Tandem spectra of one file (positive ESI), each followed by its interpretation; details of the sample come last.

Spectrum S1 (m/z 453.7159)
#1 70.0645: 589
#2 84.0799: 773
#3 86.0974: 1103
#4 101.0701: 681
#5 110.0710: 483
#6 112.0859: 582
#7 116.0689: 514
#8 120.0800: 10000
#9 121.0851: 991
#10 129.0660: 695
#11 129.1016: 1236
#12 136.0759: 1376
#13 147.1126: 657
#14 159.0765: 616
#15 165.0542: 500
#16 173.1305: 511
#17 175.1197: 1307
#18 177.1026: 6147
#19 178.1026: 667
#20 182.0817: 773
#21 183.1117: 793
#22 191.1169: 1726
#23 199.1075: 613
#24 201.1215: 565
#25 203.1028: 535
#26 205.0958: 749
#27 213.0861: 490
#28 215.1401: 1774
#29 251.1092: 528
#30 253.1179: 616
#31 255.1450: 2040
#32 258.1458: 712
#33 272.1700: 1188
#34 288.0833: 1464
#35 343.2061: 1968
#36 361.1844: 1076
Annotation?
By mass alone: 159.0765 C6H11N2O3+, 147.1126 C6H15N2O2+, 136.0759 C8H10NO+, 129.0660 C5H9N2O2+, 101.0701 C4H9N2O+, 84.0799 C5H10N+, 70.0645 C4H8N+. No confident formula. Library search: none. tR 2.4 min.

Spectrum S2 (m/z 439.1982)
#1 70.0651: 1984 C4H8N+
#2 72.0805: 1304 C4H10N+
#3 84.0448: 2006 C4H6NO+
#4 86.0947: 2285
#5 102.0552: 3298 C4H8NO2+
#6 110.0699: 5845
#7 120.0801: 10000
#8 129.1013: 2866
#9 132.0795: 1097 C9H10N+
#10 136.0767: 6489
#11 147.1140: 2634
#12 155.0813: 2576 C7H11N2O2+
#13 156.0763: 6851 C6H10N3O2+
#14 159.0901: 1520
#15 167.0813: 2117 C8H11N2O2+
#16 169.1331: 1726 C9H17N2O+
#17 171.1110: 1383
#18 173.0923: 5322 C7H13N2O3+
#19 173.1257: 1515
#20 175.1185: 2554 C6H15N4O2+
#21 183.0684: 1045
#22 185.0915: 1071 C8H13N2O3+
#23 187.1066: 1320 C8H15N2O3+
#24 195.0732: 1324
#25 201.0884: 1758 C11H11N3O+•
#26 201.1216: 1831
#27 212.1043: 3616
#28 213.0922: 1166
#29 213.1246: 1140 C13H15N3+•
#30 227.1120: 2354
#31 229.1549: 2607 C11H21N2O3+
#32 232.1378: 1166
#33 244.1387: 1103
#34 250.1206: 1298 C15H14N4+•
#35 319.1398: 2454 C15H19N4O4+
#36 433.1841: 1166
Annotation?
Tentative composition C23H27N4O5+. This spectrum alone may not be enough to confirm it. (p = 0.53). tR 2.9 min.
Structure candidates for C23H26N4O5 [M+H]+, most likely first: 20% CC(N)C(=O)NC(Cc1ccc(O)cc1)C(=O)NC(Cc1c[nH]c2ccccc12)C(=O)O | 80% something else

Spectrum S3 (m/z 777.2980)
#1 285.1224: 624 C16H17N2O3+
#2 299.1393: 10000 C17H19N2O3+
#3 300.1423: 2537
#4 301.1193: 337
#5 301.1478: 324
#6 303.1337: 800 C16H19N2O4+
#7 475.1723: 3997
#8 476.1767: 1266
#9 477.1778: 243
Identity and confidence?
C39H45N4O13+; most likely C39H44N4O13 as [M+H]+. No structure assigned. Likely class: Tetrapyrroles and derivatives. (p = 0.76). tR 4.7 min.

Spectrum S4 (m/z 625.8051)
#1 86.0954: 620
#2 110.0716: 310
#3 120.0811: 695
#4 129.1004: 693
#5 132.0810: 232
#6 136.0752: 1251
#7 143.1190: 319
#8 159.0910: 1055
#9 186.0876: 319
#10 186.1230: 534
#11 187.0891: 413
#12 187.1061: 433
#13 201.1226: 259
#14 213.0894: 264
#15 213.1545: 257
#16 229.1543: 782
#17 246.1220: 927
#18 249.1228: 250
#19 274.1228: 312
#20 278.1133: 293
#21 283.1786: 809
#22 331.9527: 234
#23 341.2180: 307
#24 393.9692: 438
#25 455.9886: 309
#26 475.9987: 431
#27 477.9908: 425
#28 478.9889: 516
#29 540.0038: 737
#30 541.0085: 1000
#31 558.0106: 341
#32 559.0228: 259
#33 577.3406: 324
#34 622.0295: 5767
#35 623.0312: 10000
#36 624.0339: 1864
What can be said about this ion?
By mass alone: 159.0910 C10H11N2+, 136.0752 C8H10NO+. No confident formula. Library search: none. tR 3.8 min.

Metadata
Organism or sample type: Mus musculus
Instrument: impact
Sample metadata: method: C18 RP-UHPLC, Bruker Maxis Impact, positive mode LC-MS/MS
